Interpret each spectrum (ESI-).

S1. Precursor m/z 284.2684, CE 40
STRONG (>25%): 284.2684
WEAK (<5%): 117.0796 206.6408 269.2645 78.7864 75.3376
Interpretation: Tentative composition C18H35O2-. The selected precursor is its M+1 isotope peak. RT = 9.1 min

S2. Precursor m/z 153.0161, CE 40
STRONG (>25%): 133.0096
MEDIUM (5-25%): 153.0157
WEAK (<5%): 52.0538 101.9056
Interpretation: Tentative composition C8H3F2O-. RT = 10.8 min

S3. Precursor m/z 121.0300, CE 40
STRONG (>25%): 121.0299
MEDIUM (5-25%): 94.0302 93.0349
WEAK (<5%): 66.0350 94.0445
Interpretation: Ion C7H5O2-, likely [M-H]- of C7H6O2; structure open. RT = 7.0 min

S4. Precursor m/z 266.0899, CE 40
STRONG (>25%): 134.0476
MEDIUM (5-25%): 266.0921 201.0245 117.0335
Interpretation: [M-H]- of C10H13N5O4; a weak lead is Adenosine, Nc1ncnc2c1ncn2C1OC(CO)C(O)C1O or something close to it. RT = 6.0 min.
Chance of each structure for C10H13N5O4 [M-H]-: 38% Adenosine, Nc1ncnc2c1ncn2C1OC(CO)C(O)C1O; 8% 2-(hydroxymethyl)-5-(2-imino-1H-purin-9-yl)oxolane-3,4-diol, N=c1nc2c(c[nH]1)ncn2C1OC(CO)C(O)C1O; 5% Nc1nncc2c1ncn2C1OC(CO)C(O)C1O; 49% not listed
Peak formulas, by exact mass: 266.0921 C10H12N5O4- precursor; 134.0476 C5H4N5-

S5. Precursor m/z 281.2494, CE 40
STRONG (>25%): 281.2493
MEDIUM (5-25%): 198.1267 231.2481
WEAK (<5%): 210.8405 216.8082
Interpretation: Ion formula C18H33O2-; adduct and structure open. RT = 10.7 min

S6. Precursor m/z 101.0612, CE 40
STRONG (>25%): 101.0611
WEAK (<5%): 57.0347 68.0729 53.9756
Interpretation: Ion C5H9O2-, likely [M-H]- of C5H10O2; structure open. The spectrum may be mixed. RT = 7.1 min

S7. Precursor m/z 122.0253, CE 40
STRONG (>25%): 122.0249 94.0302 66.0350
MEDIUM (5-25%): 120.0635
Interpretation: Ion C6H4NO2-, likely [M-H]- of C6H5NO2; structure open. RT = 9.3 min.
Chance of each structure for C6H5NO2 [M-H]-: 7% 3-Hydroxyisonicotinaldehyde, O=Cc1ccncc1O; 6% 2-methylpyridine-3,4-dione, CC1=NC=CC(=O)C1=O; 87% not listed
Peak formulas, by exact mass: 122.0249 C6H4NO2- precursor; 94.0302 C5H4NO- loss of CO; 66.0350 C4H4N- loss of C2O2

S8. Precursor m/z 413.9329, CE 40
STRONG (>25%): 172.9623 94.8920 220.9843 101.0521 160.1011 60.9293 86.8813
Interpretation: Likely inorganic or metal-containing ion. RT = 9.0 min

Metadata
Source: Mus musculus
Instrument: Thermo Q Exactive HF hybrid Orbitrap
Study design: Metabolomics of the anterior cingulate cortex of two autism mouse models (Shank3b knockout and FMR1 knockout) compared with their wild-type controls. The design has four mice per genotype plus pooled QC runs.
Genotype: FMR1 knockout
Material: anterior cingulate cortex
Sample: treatment: KO; chromatography: Reversed phase; Thermo Hypersil GOLD aQ (100 x 2.1mm,1.9um); sample source: Anterior Cingulate Cortex
Dataset: Metabolic analysis of Anterior Cingulate Cortex in two Autism Spectrum Disorder mouse models
